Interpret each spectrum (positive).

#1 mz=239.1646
m_z 57.0708 | rel 0.20 | annotation C4H9+; m_z 88.0222 | rel 0.16; m_z 95.0862 | rel 0.15 | annotation C7H11+; m_z 97.0655 | rel 0.14 | annotation C6H9O+; m_z 99.0447 | rel 0.17 | annotation C5H7O2+;
m_z 109.0654 | rel 0.18 | annotation C7H9O+; m_z 109.1017 | rel 0.16 | annotation C8H13+; m_z 111.0445 | rel 0.27 | annotation C6H7O2+; m_z 113.0603 | rel 0.23 | annotation C6H9O2+; m_z 121.1017 | rel 0.37 | annotation C9H13+;
m_z 123.0809 | rel 0.97 | annotation C8H11O+; m_z 129.0703 | rel 0.56 | annotation C10H9+; m_z 133.1015 | rel 0.18 | annotation C10H13+; m_z 137.0966 | rel 0.21 | annotation C9H13O+; m_z 139.0756 | rel 0.28 | annotation C8H11O2+;
m_z 141.0913 | rel 0.23 | annotation C8H13O2+ (C6H10O lost); m_z 151.1121 | rel 0.14 | annotation C10H15O+ (C4H8O2 lost); m_z 157.1015 | rel 0.25 | annotation C12H13+ (C2H10O3 lost); m_z 161.0965 | rel 0.41 | annotation C11H13O+ (C3H10O2 lost); m_z 163.0757 | rel 1.00;
m_z 163.1121 | rel 0.21 | annotation C11H15O+ (C3H8O2 lost); m_z 169.0863 | rel 0.14 | annotation C9H13O3+ (C5H10 lost); m_z 175.1122 | rel 0.28 | annotation C12H15O+ (C2H8O2 lost); m_z 179.1070 | rel 0.83 | annotation C11H15O2+ (C3H8O lost); m_z 181.0862 | rel 0.79 | annotation C10H13O3+ (C4H10 lost);
m_z 193.1225 | rel 0.17 | annotation C12H17O2+ (C2H6O lost); m_z 203.1071 | rel 0.17; m_z 221.1175 | rel 0.21
Identity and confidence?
C14H23O3+; most likely C14H22O3 as [M+H]+. No structure assigned. tR 11.1 min.

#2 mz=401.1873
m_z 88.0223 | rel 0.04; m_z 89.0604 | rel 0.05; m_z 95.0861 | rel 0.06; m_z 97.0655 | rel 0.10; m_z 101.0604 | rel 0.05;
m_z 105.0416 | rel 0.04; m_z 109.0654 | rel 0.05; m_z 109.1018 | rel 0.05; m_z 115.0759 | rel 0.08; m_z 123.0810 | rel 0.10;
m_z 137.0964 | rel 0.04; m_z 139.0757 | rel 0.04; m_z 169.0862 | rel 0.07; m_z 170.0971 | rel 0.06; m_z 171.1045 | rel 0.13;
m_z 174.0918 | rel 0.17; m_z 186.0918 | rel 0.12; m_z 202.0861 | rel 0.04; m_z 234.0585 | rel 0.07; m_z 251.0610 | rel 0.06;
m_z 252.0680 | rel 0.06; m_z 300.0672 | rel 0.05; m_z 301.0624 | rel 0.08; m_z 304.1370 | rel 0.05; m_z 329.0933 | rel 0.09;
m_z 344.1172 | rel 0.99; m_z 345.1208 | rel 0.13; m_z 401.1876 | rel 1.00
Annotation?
Small ions: 123.0810 C8H11O+, 115.0759 C6H11O2+, 109.1018 C8H13+, 109.0654 C7H9O+, 101.0604 C5H9O2+, 97.0655 C6H9O+, 95.0861 C7H11+, 89.0604 C4H9O2+. Formula candidates: C25H25N2O3+, score 0.16. tR 11.2 min.

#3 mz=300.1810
m_z 74.0962 | rel 0.11; m_z 83.0853 | rel 0.07 | annotation C6H11+; m_z 95.0862 | rel 0.12 | annotation C7H11+; m_z 97.0655 | rel 0.32 | annotation C6H9O+; m_z 99.0448 | rel 0.10 | annotation C5H7O2+;
m_z 101.0604 | rel 0.14 | annotation C5H9O2+; m_z 107.0860 | rel 0.08 | annotation C8H11+; m_z 109.0654 | rel 0.16 | annotation C7H9O+; m_z 109.1017 | rel 0.09 | annotation C8H13+; m_z 111.0446 | rel 0.13 | annotation C6H7O2+;
m_z 111.0810 | rel 0.16 | annotation C7H11O+; m_z 113.0602 | rel 0.20 | annotation C6H9O2+; m_z 115.0759 | rel 0.25 | annotation C6H11O2+; m_z 121.1016 | rel 0.10 | annotation C9H13+; m_z 123.0809 | rel 0.23 | annotation C8H11O+;
m_z 125.0600 | rel 0.08 | annotation C7H9O2+; m_z 137.0964 | rel 0.11 | annotation C9H13O+; m_z 139.0756 | rel 0.32 | annotation C8H11O2+; m_z 153.0913 | rel 0.10 | annotation C9H13O2+; m_z 169.0863 | rel 0.13 | annotation C9H13O3+;
m_z 179.1070 | rel 0.09 | annotation C11H15O2+; m_z 205.1228 | rel 0.08 | annotation C13H17O2+ (C2H9NO3 lost); m_z 207.1020 | rel 0.10 | annotation C12H15O3+ (C3H11NO2 lost); m_z 223.1329 | rel 0.09; m_z 225.1126 | rel 0.10 | annotation C12H17O4+ (C3H9NO lost);
m_z 240.2326 | rel 1.00; m_z 265.1082 | rel 0.07; m_z 265.1442 | rel 0.11 | annotation C15H21O4+ (H2O + NH3 lost)
Annotation?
C15H26NO5+; most likely C15H22O5 as [M+NH4]+. No structure assigned. tR 11.2 min.

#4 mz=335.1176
m_z 59.0500 | rel 0.04; m_z 73.0403 | rel 0.05 | annotation C2H5N2O+; m_z 81.0705 | rel 0.03; m_z 85.0655 | rel 0.03; m_z 95.0861 | rel 0.04 | annotation C7H11+;
m_z 97.0655 | rel 0.12 | annotation C6H9O+; m_z 99.0447 | rel 0.06 | annotation C5H7O2+; m_z 101.0605 | rel 0.05 | annotation C5H9O2+; m_z 109.0653 | rel 0.08 | annotation C7H9O+; m_z 111.0807 | rel 0.06 | annotation C7H11O+;
m_z 113.0602 | rel 0.06 | annotation C6H9O2+; m_z 115.0758 | rel 0.08 | annotation C6H11O2+; m_z 121.0287 | rel 0.04; m_z 123.0810 | rel 0.08 | annotation C8H11O+; m_z 169.0863 | rel 0.05 | annotation C9H13O3+;
m_z 170.0971 | rel 0.11; m_z 171.1040 | rel 0.05; m_z 174.0917 | rel 0.10; m_z 186.0918 | rel 0.08 | annotation C12H12NO+; m_z 202.0688 | rel 0.04;
m_z 234.0586 | rel 0.17 | annotation C12H12NO2S+; m_z 248.1168 | rel 0.04; m_z 263.0853 | rel 1.00 | annotation C13H15N2O2S+ (C2H4N2O lost); m_z 264.0886 | rel 0.10; m_z 275.0850 | rel 0.05;
m_z 312.0801 | rel 0.11
Best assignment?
Ion formula probably C15H19N4O3S+. Another ion of the same compound would help confirm this. tR 11.1 min.

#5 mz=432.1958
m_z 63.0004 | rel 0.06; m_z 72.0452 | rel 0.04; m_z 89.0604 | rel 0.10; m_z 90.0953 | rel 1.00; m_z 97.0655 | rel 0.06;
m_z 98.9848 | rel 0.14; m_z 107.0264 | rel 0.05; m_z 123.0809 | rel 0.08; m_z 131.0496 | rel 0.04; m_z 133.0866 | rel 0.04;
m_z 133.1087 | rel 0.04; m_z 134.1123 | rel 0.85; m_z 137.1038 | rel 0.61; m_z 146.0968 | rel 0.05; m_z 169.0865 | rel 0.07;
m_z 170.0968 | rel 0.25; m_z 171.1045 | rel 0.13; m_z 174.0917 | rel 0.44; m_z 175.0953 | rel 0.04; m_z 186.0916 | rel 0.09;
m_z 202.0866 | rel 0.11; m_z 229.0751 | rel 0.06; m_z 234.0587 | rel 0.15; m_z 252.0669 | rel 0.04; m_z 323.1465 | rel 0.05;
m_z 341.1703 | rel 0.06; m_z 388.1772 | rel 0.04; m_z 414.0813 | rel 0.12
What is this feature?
Small ions: 123.0809 C8H11O+, 97.0655 C6H9O+, 89.0604 C4H9O2+. tR 11.1 min.

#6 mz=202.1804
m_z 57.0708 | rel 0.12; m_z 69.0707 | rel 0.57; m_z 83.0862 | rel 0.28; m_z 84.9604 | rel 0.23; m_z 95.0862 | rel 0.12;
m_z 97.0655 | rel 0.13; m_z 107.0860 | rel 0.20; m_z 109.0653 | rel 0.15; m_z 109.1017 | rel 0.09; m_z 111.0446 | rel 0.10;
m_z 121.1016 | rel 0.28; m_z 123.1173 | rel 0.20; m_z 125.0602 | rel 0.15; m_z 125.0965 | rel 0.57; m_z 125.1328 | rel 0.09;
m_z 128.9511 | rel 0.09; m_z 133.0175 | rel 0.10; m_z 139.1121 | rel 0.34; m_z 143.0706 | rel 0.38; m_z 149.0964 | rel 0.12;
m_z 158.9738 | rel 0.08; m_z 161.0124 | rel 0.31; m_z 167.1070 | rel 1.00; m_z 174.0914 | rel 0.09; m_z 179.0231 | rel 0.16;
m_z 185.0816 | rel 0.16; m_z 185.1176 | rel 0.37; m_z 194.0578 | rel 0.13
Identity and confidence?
Ion formula C11H24NO2+; adduct and structure open. tR 11.1 min.

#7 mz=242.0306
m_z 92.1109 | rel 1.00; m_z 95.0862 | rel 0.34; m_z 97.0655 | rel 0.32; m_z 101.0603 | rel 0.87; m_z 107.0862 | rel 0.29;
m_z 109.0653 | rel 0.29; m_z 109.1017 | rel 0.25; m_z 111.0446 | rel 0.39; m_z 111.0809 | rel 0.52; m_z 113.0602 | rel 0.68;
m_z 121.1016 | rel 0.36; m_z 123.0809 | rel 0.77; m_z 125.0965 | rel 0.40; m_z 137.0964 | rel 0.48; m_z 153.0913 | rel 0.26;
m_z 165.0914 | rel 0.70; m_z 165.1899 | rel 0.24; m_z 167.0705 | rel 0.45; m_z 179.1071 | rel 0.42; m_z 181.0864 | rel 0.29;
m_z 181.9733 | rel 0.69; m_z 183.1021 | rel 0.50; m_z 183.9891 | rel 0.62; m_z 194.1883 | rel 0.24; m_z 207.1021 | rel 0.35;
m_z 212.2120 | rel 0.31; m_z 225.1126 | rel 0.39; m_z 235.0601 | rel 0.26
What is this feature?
Ion formula C10H12NO2S2+; adduct and structure open. A better scan would help confirm this. tR 11.1 min.

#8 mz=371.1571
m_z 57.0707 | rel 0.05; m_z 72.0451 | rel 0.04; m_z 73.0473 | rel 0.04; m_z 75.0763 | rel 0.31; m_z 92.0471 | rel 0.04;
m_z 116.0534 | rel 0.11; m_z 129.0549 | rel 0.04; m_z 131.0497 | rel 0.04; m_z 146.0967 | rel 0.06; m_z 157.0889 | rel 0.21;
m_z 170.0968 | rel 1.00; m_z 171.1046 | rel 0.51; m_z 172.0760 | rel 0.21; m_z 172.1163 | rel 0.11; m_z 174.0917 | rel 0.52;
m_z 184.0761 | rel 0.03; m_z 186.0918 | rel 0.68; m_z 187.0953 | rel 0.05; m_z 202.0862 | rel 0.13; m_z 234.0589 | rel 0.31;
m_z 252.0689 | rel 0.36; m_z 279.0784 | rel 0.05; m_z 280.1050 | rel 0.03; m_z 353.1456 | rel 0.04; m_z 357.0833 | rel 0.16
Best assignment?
Small ions: 146.0967 C10H12N+. tR 11.2 min.

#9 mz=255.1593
m_z 57.0707 | rel 0.30 | annotation C4H9+; m_z 88.0222 | rel 0.19; m_z 95.0862 | rel 0.22 | annotation C7H11+; m_z 97.0655 | rel 0.31 | annotation C6H9O+; m_z 99.0447 | rel 0.14 | annotation C5H7O2+;
m_z 101.0603 | rel 0.21 | annotation C5H9O2+; m_z 109.0654 | rel 0.18 | annotation C7H9O+; m_z 109.1017 | rel 0.21 | annotation C8H13+; m_z 111.0446 | rel 0.18 | annotation C6H7O2+; m_z 121.1017 | rel 0.21 | annotation C9H13+;
m_z 123.0809 | rel 0.70 | annotation C8H11O+; m_z 137.0965 | rel 0.43 | annotation C9H13O+; m_z 139.0757 | rel 0.43 | annotation C8H11O2+; m_z 141.0917 | rel 0.22 | annotation C8H13O2+; m_z 159.1172 | rel 0.24 | annotation C12H15+ (C2H8O4 lost);
m_z 161.0964 | rel 0.15 | annotation C11H13O+ (C3H10O3 lost); m_z 163.0759 | rel 0.22; m_z 167.9940 | rel 0.13; m_z 168.9972 | rel 0.21; m_z 169.9897 | rel 0.18;
m_z 174.1493 | rel 0.45; m_z 177.0916 | rel 0.16 | annotation C11H13O2+ (C3H10O2 lost); m_z 177.1281 | rel 0.18 | annotation C12H17O+ (C2H6O3 lost); m_z 179.1070 | rel 1.00 | annotation C11H15O2+ (C3H8O2 lost); m_z 181.0863 | rel 0.59 | annotation C10H13O3+ (C4H10O lost);
m_z 195.1017 | rel 0.18 | annotation C11H15O3+ (C3H8O lost); m_z 197.1178 | rel 0.17 | annotation C11H17O3+ (C3H6O lost); m_z 219.1032 | rel 0.14
Best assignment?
C14H23O4+; most likely C14H22O4 as [M+H]+. No structure assigned. tR 11.1 min.

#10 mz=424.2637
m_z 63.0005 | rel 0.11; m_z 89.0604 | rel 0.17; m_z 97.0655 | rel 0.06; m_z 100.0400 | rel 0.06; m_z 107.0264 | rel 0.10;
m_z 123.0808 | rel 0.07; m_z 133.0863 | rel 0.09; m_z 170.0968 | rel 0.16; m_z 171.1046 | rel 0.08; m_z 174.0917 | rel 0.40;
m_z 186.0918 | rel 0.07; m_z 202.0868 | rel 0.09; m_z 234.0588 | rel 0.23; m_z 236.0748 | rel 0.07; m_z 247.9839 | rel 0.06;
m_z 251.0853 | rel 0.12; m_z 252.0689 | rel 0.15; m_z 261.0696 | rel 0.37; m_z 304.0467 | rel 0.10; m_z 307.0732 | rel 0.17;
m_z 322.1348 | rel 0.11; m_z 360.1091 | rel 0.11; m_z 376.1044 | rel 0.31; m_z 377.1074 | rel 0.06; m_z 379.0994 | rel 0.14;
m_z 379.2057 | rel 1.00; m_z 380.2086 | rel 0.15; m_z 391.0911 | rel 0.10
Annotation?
Small ions: 133.0863 C6H13O3+, 123.0808 C8H11O+, 100.0400 C4H6NO2+, 97.0655 C6H9O+, 89.0604 C4H9O2+. tR 11.2 min.

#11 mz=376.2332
m_z 57.0708 | rel 0.20 | annotation C4H9+; m_z 59.0500 | rel 0.20 | annotation C3H7O+; m_z 81.0706 | rel 0.16 | annotation C6H9+; m_z 95.0862 | rel 0.36 | annotation C7H11+; m_z 97.0655 | rel 1.00 | annotation C6H9O+;
m_z 99.0447 | rel 0.39 | annotation C5H7O2+; m_z 101.0604 | rel 0.43 | annotation C5H9O2+; m_z 109.0650 | rel 0.56 | annotation C7H9O+; m_z 109.1016 | rel 0.20 | annotation C8H13+; m_z 110.0722 | rel 0.34;
m_z 111.0448 | rel 0.17 | annotation C6H7O2+; m_z 111.0811 | rel 0.38 | annotation C7H11O+; m_z 113.0603 | rel 0.45 | annotation C6H9O2+; m_z 115.0759 | rel 0.56 | annotation C6H11O2+; m_z 121.1017 | rel 0.26 | annotation C9H13+;
m_z 123.0809 | rel 0.69 | annotation C8H11O+; m_z 137.0962 | rel 0.24 | annotation C9H13O+; m_z 139.0757 | rel 0.22 | annotation C8H11O2+; m_z 141.0913 | rel 0.18 | annotation C8H13O2+; m_z 153.0915 | rel 0.22 | annotation C9H13O2+;
m_z 169.0864 | rel 0.50 | annotation C9H13O3+; m_z 182.0480 | rel 0.32; m_z 186.0919 | rel 0.35 | annotation C12H12NO+; m_z 220.9908 | rel 0.69; m_z 285.1712 | rel 0.27 | annotation C15H25O5+ (C3H9NO2 lost);
m_z 290.0602 | rel 0.19; m_z 323.0192 | rel 0.54; m_z 330.0543 | rel 0.17
Which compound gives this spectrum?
Ion formula probably C18H34NO7+. tR 11.2 min.

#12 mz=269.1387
m_z 57.0708 | rel 0.24 | annotation C4H9+; m_z 83.0862 | rel 0.12 | annotation C6H11+; m_z 89.0604 | rel 1.00 | annotation C4H9O2+; m_z 97.0655 | rel 0.26 | annotation C6H9O+; m_z 101.0968 | rel 0.12 | annotation C6H13O+;
m_z 107.0859 | rel 0.10 | annotation C8H11+; m_z 109.0653 | rel 0.18 | annotation C7H9O+; m_z 111.0444 | rel 0.09 | annotation C6H7O2+; m_z 111.0811 | rel 0.13 | annotation C7H11O+; m_z 113.0603 | rel 0.18 | annotation C6H9O2+;
m_z 115.0761 | rel 0.10 | annotation C6H11O2+; m_z 121.1017 | rel 0.12 | annotation C9H13+; m_z 123.0809 | rel 0.38 | annotation C8H11O+; m_z 125.0601 | rel 0.10 | annotation C7H9O2+; m_z 133.0863 | rel 0.28 | annotation C6H13O3+;
m_z 137.0967 | rel 0.10 | annotation C9H13O+; m_z 145.1226 | rel 0.10 | annotation C8H17O2+; m_z 149.0965 | rel 0.12 | annotation C10H13O+; m_z 151.0758 | rel 0.09 | annotation C9H11O2+; m_z 153.0549 | rel 0.11 | annotation C8H9O3+;
m_z 163.1119 | rel 0.14 | annotation C11H15O+; m_z 165.0915 | rel 0.19 | annotation C10H13O2+; m_z 191.1072 | rel 0.11 | annotation C12H15O2+ (C2H6O3 lost); m_z 193.0863 | rel 0.11 | annotation C11H13O3+ (C3H8O2 lost); m_z 205.0658 | rel 0.64;
m_z 209.1178 | rel 0.11 | annotation C12H17O3+ (C2H4O2 lost); m_z 227.9723 | rel 0.10; m_z 237.0556 | rel 0.37
Best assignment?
Ion formula probably C14H21O5+. tR 11.2 min.

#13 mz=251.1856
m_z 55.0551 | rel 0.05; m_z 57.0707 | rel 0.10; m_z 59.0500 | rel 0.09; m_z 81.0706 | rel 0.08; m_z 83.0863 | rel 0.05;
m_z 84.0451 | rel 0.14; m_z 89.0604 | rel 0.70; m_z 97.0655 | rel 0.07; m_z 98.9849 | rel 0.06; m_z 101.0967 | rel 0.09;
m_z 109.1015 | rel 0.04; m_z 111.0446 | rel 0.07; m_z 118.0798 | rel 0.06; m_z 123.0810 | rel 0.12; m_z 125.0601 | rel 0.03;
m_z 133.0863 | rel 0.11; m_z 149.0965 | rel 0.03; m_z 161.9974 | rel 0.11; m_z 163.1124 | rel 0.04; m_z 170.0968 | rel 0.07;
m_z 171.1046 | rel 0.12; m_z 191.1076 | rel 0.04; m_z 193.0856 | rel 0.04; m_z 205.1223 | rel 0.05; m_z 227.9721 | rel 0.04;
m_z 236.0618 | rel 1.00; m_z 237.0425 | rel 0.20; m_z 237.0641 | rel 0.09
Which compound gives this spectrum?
Tentatively Tetraethyleneglycol monobutyl ether, CCCCOCCOCCOCCOCCO (C12H26O5, [M+H]+). tR 11.2 min.

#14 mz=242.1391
m_z 92.1109 | rel 1.00; m_z 95.0862 | rel 0.41 | annotation C7H11+; m_z 97.0655 | rel 0.45 | annotation C6H9O+; m_z 101.0604 | rel 0.62 | annotation C5H9O2+; m_z 107.0861 | rel 0.27 | annotation C8H11+;
m_z 109.0653 | rel 0.34 | annotation C7H9O+; m_z 109.1017 | rel 0.28 | annotation C8H13+; m_z 111.0446 | rel 0.32 | annotation C6H7O2+; m_z 111.0810 | rel 0.61 | annotation C7H11O+; m_z 113.0603 | rel 0.72 | annotation C6H9O2+;
m_z 121.1017 | rel 0.39 | annotation C9H13+; m_z 123.0809 | rel 0.77 | annotation C8H11O+; m_z 125.0966 | rel 0.40 | annotation C8H13O+; m_z 137.0964 | rel 0.58 | annotation C9H13O+; m_z 147.0807 | rel 0.21 | annotation C10H11O+ (C2H9NO3 lost);
m_z 153.0914 | rel 0.30 | annotation C9H13O2+ (C3H7NO2 lost); m_z 165.0914 | rel 0.80 | annotation C10H13O2+ (C2H7NO2 lost); m_z 165.9785 | rel 0.25; m_z 167.0707 | rel 0.49 | annotation C9H11O3+ (C3H9NO lost); m_z 179.1071 | rel 0.51 | annotation C11H15O2+ (CH5NO2 lost);
m_z 181.9732 | rel 0.92; m_z 183.1021 | rel 0.50 | annotation C10H15O3+ (C2H5NO lost); m_z 183.9889 | rel 0.82; m_z 194.1884 | rel 0.23; m_z 207.1021 | rel 0.36 | annotation C12H15O3+ (H2O + NH3 lost);
m_z 212.2117 | rel 0.22; m_z 225.1125 | rel 0.47 | annotation C12H17O4+ (NH3 lost); m_z 235.0602 | rel 0.33
What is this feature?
Ion formula probably C12H20NO4+. tR 11.1 min.

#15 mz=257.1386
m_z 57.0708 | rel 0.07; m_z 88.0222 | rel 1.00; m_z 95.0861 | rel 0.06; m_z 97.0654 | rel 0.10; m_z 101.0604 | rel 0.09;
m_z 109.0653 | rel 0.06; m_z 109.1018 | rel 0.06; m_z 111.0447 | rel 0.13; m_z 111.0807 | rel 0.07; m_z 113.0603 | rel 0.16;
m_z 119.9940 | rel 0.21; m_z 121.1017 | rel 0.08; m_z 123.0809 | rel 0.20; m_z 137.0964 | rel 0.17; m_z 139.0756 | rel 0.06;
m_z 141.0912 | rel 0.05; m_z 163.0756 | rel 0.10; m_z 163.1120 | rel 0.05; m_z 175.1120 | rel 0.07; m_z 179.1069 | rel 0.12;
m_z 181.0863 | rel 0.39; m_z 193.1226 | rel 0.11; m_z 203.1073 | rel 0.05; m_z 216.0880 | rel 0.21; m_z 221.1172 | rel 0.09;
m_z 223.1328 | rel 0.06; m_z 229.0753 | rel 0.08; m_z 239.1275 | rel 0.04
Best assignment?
Ion formula probably C13H21O5+. Some main peaks are unassigned, so the spectrum may be mixed. tR 11.1 min.

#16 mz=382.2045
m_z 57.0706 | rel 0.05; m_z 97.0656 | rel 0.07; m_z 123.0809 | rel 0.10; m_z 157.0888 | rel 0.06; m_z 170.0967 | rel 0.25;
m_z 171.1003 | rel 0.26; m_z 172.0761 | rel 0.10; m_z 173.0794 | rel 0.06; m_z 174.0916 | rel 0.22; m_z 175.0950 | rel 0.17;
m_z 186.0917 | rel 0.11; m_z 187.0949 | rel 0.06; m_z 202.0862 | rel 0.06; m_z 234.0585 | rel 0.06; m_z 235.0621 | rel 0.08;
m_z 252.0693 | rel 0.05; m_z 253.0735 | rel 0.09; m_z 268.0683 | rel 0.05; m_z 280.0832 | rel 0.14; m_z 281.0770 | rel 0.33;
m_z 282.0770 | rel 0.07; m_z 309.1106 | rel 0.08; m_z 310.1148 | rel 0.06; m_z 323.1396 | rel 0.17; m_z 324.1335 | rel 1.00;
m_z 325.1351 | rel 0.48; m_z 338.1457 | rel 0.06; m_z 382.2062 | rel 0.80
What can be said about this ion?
Small ions: 123.0809 C8H11O+, 97.0656 C6H9O+, 57.0706 C4H9+. tR 11.2 min.

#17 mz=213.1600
m_z 88.0764 | rel 1.00 | annotation C4H10NO+; m_z 93.0705 | rel 0.12 | annotation C7H9+; m_z 95.0862 | rel 0.25 | annotation C7H11+; m_z 97.0655 | rel 0.17 | annotation C6H9O+; m_z 107.0861 | rel 0.19 | annotation C8H11+;
m_z 109.0653 | rel 0.21 | annotation C7H9O+; m_z 109.1017 | rel 0.17 | annotation C8H13+; m_z 111.0809 | rel 0.34 | annotation C7H11O+; m_z 113.0602 | rel 0.10 | annotation C6H9O2+; m_z 115.0759 | rel 0.20 | annotation C6H11O2+ (C5H10N2 lost);
m_z 121.1016 | rel 0.19 | annotation C9H13+ (C2H8N2O2 lost); m_z 123.0810 | rel 0.11 | annotation C8H11O+ (C3H10N2O lost); m_z 125.0965 | rel 0.11 | annotation C8H13O+ (C3H8N2O lost); m_z 135.0809 | rel 0.09 | annotation C9H11O+ (C2H10N2O lost); m_z 135.1172 | rel 0.09 | annotation C10H15+ (CH6N2O2 lost);
m_z 137.0602 | rel 0.23; m_z 137.0965 | rel 0.22 | annotation C9H13O+ (C2H8N2O lost); m_z 139.0756 | rel 0.09 | annotation C8H11O2+ (C3H10N2 lost); m_z 139.1121 | rel 0.16 | annotation C9H15O+ (C2H6N2O lost); m_z 149.0964 | rel 0.13 | annotation C10H13O+ (CH8N2O lost);
m_z 153.0913 | rel 0.20 | annotation C9H13O2+ (C2H8N2 lost); m_z 155.0707 | rel 0.09; m_z 167.1071 | rel 0.16 | annotation C10H15O2+ (CH6N2 lost); m_z 177.0915 | rel 0.31; m_z 177.1277 | rel 0.19;
m_z 195.1022 | rel 0.21; m_z 195.1385 | rel 0.13; m_z 213.1610 | rel 0.60 | annotation C11H21N2O2+ (precursor)
Identity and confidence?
Ion formula probably C11H21N2O2+. tR 11.1 min.

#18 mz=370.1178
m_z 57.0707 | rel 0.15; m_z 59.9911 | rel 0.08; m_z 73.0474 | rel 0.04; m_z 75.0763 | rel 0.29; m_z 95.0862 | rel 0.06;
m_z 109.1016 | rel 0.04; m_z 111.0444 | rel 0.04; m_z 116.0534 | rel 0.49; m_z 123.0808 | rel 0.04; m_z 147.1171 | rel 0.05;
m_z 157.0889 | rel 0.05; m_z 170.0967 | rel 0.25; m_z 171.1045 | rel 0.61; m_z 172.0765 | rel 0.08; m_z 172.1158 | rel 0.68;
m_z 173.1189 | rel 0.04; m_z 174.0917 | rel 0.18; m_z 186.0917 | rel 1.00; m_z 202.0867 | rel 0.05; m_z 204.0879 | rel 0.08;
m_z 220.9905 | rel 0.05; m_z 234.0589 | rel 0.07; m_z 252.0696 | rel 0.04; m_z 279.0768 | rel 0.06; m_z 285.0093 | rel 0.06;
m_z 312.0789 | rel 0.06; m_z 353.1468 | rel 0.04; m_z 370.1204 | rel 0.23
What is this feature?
Small ions: 95.0862 C7H11+, 57.0707 C4H9+. tR 11.2 min.

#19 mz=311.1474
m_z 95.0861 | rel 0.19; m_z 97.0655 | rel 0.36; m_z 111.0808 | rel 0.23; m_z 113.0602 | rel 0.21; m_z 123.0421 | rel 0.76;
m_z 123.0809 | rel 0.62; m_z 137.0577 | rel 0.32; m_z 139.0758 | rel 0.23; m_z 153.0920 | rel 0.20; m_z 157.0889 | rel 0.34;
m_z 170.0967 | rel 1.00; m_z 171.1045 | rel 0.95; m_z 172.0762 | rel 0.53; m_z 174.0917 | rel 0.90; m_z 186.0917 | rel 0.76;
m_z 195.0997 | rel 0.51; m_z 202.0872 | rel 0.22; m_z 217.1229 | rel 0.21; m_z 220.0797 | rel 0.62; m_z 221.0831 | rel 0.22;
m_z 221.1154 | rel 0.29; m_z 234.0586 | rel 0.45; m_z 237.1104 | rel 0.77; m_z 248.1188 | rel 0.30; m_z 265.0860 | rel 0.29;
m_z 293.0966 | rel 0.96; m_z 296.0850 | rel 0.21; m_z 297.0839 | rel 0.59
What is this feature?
Ion formula probably C14H24NaO6+. This spectrum alone may not be enough to confirm it. Some main peaks are unassigned, so the spectrum may be mixed. tR 11.2 min.

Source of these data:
Source given for the study: environmental samples
Method: amino acid targeted analysis
Material: fracking fluid
Data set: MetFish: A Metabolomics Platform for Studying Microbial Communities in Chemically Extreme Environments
